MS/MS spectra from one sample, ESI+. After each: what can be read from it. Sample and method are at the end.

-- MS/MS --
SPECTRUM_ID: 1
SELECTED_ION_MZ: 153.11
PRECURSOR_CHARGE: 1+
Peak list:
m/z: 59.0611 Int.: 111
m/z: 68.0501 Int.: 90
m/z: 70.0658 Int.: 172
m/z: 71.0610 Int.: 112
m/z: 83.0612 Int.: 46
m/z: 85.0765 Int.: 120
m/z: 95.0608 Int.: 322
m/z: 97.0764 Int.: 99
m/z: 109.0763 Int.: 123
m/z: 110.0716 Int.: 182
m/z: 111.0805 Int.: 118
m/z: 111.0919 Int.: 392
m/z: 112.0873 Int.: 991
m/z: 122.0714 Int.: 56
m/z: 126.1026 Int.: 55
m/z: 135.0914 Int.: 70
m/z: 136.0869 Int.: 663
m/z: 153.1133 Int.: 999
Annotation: Small ions: 85.0765 C4H9N2+, 71.0610 C3H7N2+, 70.0658 C4H8N+. Observed at 10.4 min.

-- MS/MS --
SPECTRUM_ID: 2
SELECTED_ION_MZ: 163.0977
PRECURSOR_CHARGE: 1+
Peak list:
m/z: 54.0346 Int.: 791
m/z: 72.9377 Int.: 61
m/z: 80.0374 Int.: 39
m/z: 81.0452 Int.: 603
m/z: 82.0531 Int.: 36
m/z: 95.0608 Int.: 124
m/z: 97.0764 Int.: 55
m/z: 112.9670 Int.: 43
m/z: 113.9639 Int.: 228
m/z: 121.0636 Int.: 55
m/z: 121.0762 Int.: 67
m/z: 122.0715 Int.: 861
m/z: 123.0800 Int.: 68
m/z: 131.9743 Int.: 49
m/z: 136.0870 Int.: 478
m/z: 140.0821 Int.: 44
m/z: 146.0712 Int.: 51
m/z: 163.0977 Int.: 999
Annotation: Small ions: 146.0712 C8H8N3+, 136.0870 C7H10N3+, 122.0715 C6H8N3+, 121.0762 C7H9N2+, 97.0764 C5H9N2+, 95.0608 C5H7N2+, 81.0452 C4H5N2+. Observed at 10.3 min.

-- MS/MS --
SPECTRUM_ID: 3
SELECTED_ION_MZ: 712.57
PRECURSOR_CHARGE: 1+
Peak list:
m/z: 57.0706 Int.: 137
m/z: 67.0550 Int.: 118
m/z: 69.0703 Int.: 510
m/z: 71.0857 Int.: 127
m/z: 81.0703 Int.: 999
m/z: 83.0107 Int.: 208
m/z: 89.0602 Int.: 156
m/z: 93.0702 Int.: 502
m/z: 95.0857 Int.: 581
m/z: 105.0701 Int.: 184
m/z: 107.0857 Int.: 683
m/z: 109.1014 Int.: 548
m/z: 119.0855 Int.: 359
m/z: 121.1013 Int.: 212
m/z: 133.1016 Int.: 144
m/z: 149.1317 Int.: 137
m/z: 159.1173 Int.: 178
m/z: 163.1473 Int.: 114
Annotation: Small ions: 159.1173 C12H15+, 133.1016 C10H13+, 119.0855 C9H11+, 109.1014 C8H13+, 107.0857 C8H11+, 105.0701 C8H9+, 95.0857 C7H11+, 93.0702 C7H9+, 89.0602 C4H9O2+, 81.0703 C6H9+, 71.0857 C5H11+, 69.0703 C5H9+, 57.0706 C4H9+. Observed at 10.4 min.

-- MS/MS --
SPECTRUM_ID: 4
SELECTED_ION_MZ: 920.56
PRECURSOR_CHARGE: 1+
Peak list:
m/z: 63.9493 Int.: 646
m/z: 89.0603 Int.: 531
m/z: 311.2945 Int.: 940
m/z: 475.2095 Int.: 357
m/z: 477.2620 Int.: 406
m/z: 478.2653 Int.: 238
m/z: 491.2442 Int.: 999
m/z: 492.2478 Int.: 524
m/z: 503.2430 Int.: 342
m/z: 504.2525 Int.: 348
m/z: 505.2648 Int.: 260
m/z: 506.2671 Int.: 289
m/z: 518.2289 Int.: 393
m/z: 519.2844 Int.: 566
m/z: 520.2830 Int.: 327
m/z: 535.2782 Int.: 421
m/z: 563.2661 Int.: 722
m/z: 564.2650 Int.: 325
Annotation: Tentative composition C55H75N4O8+. What was isolated is the M+1 isotope of that ion. Observed at 10.5 min.

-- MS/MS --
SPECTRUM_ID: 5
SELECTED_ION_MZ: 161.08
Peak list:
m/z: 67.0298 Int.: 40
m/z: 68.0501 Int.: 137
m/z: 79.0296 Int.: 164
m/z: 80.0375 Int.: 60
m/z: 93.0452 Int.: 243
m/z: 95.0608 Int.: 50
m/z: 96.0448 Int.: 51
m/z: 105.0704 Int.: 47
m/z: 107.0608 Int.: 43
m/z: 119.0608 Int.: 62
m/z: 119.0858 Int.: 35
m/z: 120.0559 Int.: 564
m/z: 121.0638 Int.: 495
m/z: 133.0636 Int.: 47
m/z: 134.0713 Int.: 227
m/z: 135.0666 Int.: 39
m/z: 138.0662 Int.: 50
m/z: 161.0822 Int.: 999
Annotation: Small ions: 107.0608 C6H7N2+, 96.0448 C5H6NO+, 95.0608 C5H7N2+, 93.0452 C5H5N2+, 79.0296 C4H3N2+, 68.0501 C4H6N+, 67.0298 C3H3N2+. Observed at 10.5 min.

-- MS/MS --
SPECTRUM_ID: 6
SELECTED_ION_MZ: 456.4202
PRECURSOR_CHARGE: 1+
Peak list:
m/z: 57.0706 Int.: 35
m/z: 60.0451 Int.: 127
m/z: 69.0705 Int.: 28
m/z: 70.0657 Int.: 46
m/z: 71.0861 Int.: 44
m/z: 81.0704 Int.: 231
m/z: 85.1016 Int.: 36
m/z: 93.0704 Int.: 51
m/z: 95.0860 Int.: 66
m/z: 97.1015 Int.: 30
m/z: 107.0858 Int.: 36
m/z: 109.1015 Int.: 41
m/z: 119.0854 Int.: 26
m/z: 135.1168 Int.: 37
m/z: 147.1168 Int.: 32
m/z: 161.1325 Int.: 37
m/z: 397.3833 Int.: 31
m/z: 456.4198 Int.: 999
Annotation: Small ions: 161.1325 C12H17+, 147.1168 C11H15+, 135.1168 C10H15+, 119.0854 C9H11+, 109.1015 C8H13+, 107.0858 C8H11+, 97.1015 C7H13+, 95.0860 C7H11+, 93.0704 C7H9+, 85.1016 C6H13+, 81.0704 C6H9+, 71.0861 C5H11+, 70.0657 C4H8N+, 69.0705 C5H9+. Observed at 10.3 min.

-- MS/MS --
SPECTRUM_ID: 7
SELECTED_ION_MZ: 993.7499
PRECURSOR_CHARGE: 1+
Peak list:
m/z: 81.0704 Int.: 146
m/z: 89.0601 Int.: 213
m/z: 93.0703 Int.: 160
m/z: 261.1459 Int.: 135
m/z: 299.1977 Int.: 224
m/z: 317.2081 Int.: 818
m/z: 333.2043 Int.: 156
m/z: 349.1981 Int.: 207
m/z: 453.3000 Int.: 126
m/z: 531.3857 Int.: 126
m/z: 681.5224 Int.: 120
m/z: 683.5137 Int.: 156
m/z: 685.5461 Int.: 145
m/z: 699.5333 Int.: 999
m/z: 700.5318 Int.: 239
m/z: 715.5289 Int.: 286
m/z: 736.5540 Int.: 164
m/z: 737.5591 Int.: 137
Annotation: Small ions: 93.0703 C7H9+, 89.0601 C4H9O2+, 81.0704 C6H9+. Observed at 10.3 min.

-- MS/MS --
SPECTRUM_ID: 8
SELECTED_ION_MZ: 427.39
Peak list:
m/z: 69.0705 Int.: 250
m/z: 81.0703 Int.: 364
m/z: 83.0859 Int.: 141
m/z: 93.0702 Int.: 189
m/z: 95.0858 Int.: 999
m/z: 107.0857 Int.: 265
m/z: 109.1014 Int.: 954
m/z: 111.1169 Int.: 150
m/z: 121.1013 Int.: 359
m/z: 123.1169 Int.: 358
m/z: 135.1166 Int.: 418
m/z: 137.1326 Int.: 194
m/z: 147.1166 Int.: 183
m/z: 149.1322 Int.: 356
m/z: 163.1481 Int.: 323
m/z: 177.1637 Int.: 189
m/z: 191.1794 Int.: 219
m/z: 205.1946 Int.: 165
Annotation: Small ions: 163.1481 C12H19+, 147.1166 C11H15+, 137.1326 C10H17+, 135.1166 C10H15+, 123.1169 C9H15+, 111.1169 C8H15+, 109.1014 C8H13+, 107.0857 C8H11+, 95.0858 C7H11+, 93.0702 C7H9+, 83.0859 C6H11+, 81.0703 C6H9+, 69.0705 C5H9+. Observed at 10.2 min.

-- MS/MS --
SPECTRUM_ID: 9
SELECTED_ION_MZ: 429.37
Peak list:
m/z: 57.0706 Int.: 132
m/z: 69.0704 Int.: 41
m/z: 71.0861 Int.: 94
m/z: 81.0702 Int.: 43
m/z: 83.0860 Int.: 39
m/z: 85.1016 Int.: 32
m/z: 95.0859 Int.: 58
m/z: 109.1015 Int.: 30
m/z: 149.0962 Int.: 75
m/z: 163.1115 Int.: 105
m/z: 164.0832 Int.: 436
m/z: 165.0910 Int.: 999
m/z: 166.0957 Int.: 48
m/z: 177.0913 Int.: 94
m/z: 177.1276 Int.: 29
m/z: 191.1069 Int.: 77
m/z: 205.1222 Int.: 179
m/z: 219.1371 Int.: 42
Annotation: Small ions: 149.0962 C10H13O+, 95.0859 C7H11+, 71.0861 C5H11+. Observed at 10.4 min.

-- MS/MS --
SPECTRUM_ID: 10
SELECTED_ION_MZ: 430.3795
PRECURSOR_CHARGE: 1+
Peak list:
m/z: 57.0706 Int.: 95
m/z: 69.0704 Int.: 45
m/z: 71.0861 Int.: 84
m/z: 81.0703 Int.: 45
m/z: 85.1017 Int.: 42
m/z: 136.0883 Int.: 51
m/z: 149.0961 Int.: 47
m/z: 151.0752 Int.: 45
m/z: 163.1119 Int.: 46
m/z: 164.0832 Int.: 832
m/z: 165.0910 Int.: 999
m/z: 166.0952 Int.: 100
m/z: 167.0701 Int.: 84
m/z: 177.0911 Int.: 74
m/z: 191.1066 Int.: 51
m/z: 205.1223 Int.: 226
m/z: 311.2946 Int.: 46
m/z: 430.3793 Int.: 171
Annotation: Small ions: 71.0861 C5H11+, 57.0706 C4H9+. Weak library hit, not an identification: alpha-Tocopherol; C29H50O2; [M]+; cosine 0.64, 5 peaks. Observed at 10.4 min.

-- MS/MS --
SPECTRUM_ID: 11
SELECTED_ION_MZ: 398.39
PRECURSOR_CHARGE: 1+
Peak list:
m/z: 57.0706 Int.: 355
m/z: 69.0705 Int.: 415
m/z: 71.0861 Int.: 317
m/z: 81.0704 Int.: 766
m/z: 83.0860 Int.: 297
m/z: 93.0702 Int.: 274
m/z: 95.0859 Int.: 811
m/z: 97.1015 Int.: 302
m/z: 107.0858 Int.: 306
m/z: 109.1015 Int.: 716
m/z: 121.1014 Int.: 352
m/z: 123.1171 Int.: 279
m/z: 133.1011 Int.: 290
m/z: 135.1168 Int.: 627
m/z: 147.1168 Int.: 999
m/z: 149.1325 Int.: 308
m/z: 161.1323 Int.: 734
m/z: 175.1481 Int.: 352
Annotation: Small ions: 161.1323 C12H17+, 149.1325 C11H17+, 147.1168 C11H15+, 135.1168 C10H15+, 133.1011 C10H13+, 123.1171 C9H15+, 109.1015 C8H13+, 107.0858 C8H11+, 97.1015 C7H13+, 95.0859 C7H11+, 93.0702 C7H9+, 83.0860 C6H11+, 81.0704 C6H9+, 71.0861 C5H11+, 69.0705 C5H9+. Observed at 10.3 min.

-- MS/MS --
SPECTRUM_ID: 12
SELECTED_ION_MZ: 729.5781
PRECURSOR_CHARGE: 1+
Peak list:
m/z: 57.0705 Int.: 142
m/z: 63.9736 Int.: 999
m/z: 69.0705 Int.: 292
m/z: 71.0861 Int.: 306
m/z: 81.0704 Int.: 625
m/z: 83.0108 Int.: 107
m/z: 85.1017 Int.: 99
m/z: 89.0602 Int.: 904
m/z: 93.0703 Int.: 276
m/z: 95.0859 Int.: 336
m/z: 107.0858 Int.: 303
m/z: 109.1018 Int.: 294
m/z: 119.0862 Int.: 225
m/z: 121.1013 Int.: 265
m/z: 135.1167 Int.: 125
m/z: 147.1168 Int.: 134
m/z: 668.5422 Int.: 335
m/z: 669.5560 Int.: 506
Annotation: Small ions: 147.1168 C11H15+, 135.1167 C10H15+, 119.0862 C9H11+, 109.1018 C8H13+, 107.0858 C8H11+, 95.0859 C7H11+, 93.0703 C7H9+, 89.0602 C4H9O2+, 85.1017 C6H13+, 81.0704 C6H9+, 71.0861 C5H11+, 69.0705 C5H9+, 57.0705 C4H9+. Observed at 10.3 min.

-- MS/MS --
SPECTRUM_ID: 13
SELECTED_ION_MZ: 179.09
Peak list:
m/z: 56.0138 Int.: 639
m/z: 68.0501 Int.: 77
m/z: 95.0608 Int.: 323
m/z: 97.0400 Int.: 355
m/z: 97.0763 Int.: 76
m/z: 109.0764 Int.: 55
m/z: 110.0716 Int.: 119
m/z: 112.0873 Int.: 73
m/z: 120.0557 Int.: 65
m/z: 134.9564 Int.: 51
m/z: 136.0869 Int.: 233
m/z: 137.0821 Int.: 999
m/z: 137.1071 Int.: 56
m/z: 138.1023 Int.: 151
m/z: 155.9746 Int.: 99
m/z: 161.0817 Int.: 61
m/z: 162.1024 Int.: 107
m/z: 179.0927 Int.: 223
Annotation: Small ions: 137.0821 C6H9N4+, 112.0873 C5H10N3+, 110.0716 C5H8N3+, 109.0764 C6H9N2+, 97.0763 C5H9N2+, 97.0400 C4H5N2O+, 95.0608 C5H7N2+, 68.0501 C4H6N+. Observed at 10.4 min.

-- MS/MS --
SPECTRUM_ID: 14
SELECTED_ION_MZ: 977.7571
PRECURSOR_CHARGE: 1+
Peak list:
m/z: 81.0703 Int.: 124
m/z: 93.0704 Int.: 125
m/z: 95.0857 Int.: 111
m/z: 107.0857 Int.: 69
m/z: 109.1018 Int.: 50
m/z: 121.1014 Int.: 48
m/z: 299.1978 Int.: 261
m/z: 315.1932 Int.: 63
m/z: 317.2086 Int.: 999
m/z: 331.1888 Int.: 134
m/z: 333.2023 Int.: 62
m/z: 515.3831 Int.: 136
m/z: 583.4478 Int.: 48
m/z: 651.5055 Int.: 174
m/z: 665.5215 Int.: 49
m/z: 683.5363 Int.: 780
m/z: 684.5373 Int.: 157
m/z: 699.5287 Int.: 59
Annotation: Small ions: 107.0857 C8H11+, 95.0857 C7H11+, 93.0704 C7H9+, 81.0703 C6H9+. Observed at 10.3 min.

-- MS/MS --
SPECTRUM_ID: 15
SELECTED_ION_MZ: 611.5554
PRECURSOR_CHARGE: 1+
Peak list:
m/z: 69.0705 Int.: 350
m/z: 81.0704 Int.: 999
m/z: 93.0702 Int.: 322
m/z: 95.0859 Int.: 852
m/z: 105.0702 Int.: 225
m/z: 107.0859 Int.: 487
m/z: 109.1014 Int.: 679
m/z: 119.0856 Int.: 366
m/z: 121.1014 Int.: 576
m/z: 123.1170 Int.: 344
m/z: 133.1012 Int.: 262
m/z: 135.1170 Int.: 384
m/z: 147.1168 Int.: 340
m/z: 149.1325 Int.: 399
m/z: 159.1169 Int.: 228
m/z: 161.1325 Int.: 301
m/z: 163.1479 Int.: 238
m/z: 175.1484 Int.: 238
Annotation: Small ions: 161.1325 C12H17+, 159.1169 C12H15+, 149.1325 C11H17+, 147.1168 C11H15+, 135.1170 C10H15+, 133.1012 C10H13+, 123.1170 C9H15+, 119.0856 C9H11+, 109.1014 C8H13+, 107.0859 C8H11+, 105.0702 C8H9+, 95.0859 C7H11+, 93.0702 C7H9+, 81.0704 C6H9+, 69.0705 C5H9+. Observed at 10.4 min.

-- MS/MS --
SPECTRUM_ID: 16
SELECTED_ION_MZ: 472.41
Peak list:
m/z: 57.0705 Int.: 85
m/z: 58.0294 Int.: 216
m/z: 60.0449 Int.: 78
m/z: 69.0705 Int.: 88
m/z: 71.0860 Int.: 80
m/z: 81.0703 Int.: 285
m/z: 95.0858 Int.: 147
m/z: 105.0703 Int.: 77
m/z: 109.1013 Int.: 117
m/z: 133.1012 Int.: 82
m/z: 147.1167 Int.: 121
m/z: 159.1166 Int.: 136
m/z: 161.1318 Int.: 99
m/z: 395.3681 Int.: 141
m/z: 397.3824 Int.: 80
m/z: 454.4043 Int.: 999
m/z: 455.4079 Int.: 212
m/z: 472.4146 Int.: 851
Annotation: Small ions: 159.1166 C12H15+, 147.1167 C11H15+, 133.1012 C10H13+, 109.1013 C8H13+, 105.0703 C8H9+, 95.0858 C7H11+, 81.0703 C6H9+, 71.0860 C5H11+, 69.0705 C5H9+, 60.0449 C2H6NO+, 58.0294 C2H4NO+, 57.0705 C4H9+. Observed at 10.3 min.

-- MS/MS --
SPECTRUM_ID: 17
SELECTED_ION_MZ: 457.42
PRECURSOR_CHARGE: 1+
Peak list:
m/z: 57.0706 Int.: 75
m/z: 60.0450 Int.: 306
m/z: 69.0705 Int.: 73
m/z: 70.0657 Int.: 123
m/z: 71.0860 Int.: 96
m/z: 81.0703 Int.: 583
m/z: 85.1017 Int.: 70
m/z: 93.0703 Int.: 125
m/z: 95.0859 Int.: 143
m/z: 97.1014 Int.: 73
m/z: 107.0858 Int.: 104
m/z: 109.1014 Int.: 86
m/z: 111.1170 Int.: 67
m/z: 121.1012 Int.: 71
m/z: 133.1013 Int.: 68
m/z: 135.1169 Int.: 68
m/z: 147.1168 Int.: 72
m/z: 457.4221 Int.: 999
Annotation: Small ions: 147.1168 C11H15+, 135.1169 C10H15+, 133.1013 C10H13+, 111.1170 C8H15+, 109.1014 C8H13+, 107.0858 C8H11+, 97.1014 C7H13+, 95.0859 C7H11+, 93.0703 C7H9+, 85.1017 C6H13+, 81.0703 C6H9+, 71.0860 C5H11+, 70.0657 C4H8N+, 69.0705 C5H9+, 60.0450 C2H6NO+, 57.0706 C4H9+. Observed at 10.3 min.

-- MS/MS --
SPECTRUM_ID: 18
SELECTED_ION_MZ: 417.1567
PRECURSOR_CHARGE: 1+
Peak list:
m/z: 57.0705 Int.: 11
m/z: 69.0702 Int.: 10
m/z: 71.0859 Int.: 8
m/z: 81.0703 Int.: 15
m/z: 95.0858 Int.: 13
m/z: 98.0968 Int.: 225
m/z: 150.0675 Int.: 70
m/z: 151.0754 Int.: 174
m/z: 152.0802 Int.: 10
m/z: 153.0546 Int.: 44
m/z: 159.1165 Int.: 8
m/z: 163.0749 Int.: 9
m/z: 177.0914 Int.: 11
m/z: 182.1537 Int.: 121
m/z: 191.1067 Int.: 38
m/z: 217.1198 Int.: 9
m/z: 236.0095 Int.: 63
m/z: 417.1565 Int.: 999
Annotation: Small ions: 153.0546 C8H9O3+, 98.0968 C6H12N+, 95.0858 C7H11+, 81.0703 C6H9+. Observed at 10.3 min.

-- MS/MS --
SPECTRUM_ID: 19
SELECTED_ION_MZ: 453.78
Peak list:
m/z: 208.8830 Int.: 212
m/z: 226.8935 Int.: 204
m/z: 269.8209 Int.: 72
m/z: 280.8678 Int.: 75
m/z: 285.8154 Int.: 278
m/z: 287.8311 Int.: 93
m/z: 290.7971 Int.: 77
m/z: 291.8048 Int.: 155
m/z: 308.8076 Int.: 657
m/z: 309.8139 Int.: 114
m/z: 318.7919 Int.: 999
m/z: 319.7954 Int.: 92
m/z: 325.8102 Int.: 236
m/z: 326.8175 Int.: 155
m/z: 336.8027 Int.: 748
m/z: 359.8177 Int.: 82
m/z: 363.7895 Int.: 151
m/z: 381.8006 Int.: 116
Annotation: Likely inorganic or metal-containing ion. Observed at 10.5 min.

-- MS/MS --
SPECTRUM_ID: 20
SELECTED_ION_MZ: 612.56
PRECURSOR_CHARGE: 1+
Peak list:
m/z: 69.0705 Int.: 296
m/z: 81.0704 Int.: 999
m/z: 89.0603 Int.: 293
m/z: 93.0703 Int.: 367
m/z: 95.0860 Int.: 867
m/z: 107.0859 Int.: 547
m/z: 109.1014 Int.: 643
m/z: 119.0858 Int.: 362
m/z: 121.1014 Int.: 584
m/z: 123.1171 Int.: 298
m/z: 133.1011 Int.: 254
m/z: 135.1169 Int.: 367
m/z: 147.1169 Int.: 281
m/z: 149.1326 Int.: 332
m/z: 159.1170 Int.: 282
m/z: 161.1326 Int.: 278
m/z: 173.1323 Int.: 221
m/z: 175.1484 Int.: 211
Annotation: Small ions: 173.1323 C13H17+, 161.1326 C12H17+, 159.1170 C12H15+, 149.1326 C11H17+, 147.1169 C11H15+, 135.1169 C10H15+, 133.1011 C10H13+, 123.1171 C9H15+, 119.0858 C9H11+, 109.1014 C8H13+, 107.0859 C8H11+, 95.0860 C7H11+, 93.0703 C7H9+, 89.0603 C4H9O2+, 81.0704 C6H9+, 69.0705 C5H9+. Observed at 10.4 min.

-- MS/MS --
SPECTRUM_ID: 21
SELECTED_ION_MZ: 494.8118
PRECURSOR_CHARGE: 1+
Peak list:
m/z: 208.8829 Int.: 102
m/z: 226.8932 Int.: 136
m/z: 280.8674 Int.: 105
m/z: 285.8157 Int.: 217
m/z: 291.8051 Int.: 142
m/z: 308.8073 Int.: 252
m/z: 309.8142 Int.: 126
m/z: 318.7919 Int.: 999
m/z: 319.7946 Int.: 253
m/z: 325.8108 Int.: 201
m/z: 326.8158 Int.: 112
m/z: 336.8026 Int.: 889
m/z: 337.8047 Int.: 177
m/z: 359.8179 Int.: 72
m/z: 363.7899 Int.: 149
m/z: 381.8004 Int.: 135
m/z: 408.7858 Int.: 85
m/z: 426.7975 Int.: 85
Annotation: Likely inorganic or metal-containing ion. Observed at 10.4 min.

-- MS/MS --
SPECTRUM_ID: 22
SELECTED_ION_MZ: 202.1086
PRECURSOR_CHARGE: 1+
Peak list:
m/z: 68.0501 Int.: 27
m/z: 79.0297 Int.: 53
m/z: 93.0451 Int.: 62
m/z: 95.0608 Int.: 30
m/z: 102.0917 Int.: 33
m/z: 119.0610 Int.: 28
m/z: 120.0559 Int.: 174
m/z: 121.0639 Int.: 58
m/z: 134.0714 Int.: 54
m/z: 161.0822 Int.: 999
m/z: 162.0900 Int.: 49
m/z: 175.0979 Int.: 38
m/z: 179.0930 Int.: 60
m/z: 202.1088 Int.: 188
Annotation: Small ions: 161.0822 C8H9N4+, 134.0714 C7H8N3+, 120.0559 C6H6N3+, 93.0451 C5H5N2+, 79.0297 C4H3N2+. Observed at 10.2 min.

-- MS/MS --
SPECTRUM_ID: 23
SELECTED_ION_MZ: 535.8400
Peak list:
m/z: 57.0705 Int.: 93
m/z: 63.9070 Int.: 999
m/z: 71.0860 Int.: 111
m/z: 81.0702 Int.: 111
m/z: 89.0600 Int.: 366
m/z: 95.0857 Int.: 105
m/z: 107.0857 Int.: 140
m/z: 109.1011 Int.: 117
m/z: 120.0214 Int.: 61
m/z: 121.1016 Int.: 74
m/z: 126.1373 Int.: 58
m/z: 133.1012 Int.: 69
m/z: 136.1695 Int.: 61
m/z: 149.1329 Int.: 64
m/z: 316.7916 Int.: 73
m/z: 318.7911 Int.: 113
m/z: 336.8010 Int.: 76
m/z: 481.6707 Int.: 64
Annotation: Small ions: 149.1329 C11H17+, 133.1012 C10H13+, 109.1011 C8H13+, 107.0857 C8H11+, 95.0857 C7H11+, 89.0600 C4H9O2+, 81.0702 C6H9+, 71.0860 C5H11+, 57.0705 C4H9+. Observed at 10.4 min.

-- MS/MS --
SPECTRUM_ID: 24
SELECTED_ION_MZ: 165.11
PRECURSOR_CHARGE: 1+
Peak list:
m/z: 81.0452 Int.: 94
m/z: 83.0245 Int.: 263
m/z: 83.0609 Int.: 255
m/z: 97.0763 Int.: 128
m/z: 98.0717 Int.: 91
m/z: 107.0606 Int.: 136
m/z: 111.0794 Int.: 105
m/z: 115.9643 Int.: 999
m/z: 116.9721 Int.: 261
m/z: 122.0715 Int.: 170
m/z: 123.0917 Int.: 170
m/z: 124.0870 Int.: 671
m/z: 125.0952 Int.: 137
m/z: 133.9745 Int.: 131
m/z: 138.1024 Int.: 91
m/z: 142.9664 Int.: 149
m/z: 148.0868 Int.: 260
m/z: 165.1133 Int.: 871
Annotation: Small ions: 98.0717 C4H8N3+, 97.0763 C5H9N2+, 83.0609 C4H7N2+. Observed at 10.3 min.

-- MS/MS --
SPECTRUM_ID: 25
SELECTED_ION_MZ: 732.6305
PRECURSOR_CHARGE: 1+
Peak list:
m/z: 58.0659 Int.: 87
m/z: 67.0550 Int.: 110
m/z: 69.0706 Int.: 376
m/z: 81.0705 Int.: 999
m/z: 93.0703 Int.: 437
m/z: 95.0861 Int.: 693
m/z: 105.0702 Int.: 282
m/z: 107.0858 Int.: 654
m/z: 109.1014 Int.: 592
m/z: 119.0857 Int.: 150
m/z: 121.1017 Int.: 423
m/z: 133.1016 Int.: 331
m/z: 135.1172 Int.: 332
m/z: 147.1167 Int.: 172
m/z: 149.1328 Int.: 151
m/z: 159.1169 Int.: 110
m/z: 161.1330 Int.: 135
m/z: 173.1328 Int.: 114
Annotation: Small ions: 173.1328 C13H17+, 161.1330 C12H17+, 159.1169 C12H15+, 149.1328 C11H17+, 147.1167 C11H15+, 135.1172 C10H15+, 133.1016 C10H13+, 119.0857 C9H11+, 109.1014 C8H13+, 107.0858 C8H11+, 105.0702 C8H9+, 95.0861 C7H11+, 93.0703 C7H9+, 81.0705 C6H9+, 69.0706 C5H9+. Observed at 10.4 min.

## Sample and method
Species: Euphorbiaceae
Acquired on: Q-Exactive Plus
Preparation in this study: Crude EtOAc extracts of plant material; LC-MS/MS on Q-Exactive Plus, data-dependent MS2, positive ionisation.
Run details: extract: ethyl acetate; method: Q-Exactive Plus, ddMS2, positive mode; material: plant crude extract; setting: New Caledonia
Study: New Caledonian Euphorbiaceae part2
